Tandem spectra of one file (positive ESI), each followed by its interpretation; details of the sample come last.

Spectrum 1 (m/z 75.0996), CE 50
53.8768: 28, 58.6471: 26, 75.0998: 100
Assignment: Composition C4H12N+; not identified further. What was isolated is the M+1 isotope of that ion. Observed at 0.6 min.

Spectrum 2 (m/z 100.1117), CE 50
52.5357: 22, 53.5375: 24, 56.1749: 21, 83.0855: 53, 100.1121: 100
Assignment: Composition C6H14N+; not identified further. A better scan would help confirm this. Observed at 0.4 min.

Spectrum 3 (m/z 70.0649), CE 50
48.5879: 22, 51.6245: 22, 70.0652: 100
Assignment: Tentative composition C4H8N+. May be an in-source fragment. Observed at 0.4 min.

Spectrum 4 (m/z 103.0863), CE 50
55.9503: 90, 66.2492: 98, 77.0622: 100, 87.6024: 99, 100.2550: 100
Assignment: Composition C4H11N2O+; not identified further. A better scan would help confirm this. Much of the strong signal is not assigned to this ion. Observed at 0.5 min.

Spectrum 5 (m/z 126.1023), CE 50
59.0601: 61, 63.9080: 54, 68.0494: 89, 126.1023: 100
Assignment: Ion C6H12N3+, likely [M+H]+ of C6H11N3; structure open. Estimated probability 0.76. The spectrum may be mixed. Observed at 0.5 min.
Annotated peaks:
- 126.1023 C6H12N3+ precursor
- 68.0494 C4H6N+ (C2H6N2 lost)
- 59.0601 C2H7N2+ (C4H5N lost)
Candidates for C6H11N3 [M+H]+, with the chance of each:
- 1-Methylhistamine, Cn1cnc(CCN)c1 26%
- other 74%

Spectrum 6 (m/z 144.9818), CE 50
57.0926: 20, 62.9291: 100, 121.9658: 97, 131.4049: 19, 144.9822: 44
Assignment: Likely inorganic or metal-containing ion. Estimated probability 0.80. Observed at 0.4 min.

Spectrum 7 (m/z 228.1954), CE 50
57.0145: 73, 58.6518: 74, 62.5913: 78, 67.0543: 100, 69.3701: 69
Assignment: Composition C13H26NO2+; not identified further. A better scan would help confirm this. Observed at 0.7 min.

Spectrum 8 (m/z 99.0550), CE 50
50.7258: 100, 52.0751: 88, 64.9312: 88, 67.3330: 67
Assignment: Tentative composition C4H7N2O+. This ion alone may not settle the call. Much of the strong signal is not assigned to this ion. Observed at 0.4 min.

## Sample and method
Instrument: Thermo Orbitrap Exploris 240
This injection: run type: blank
Data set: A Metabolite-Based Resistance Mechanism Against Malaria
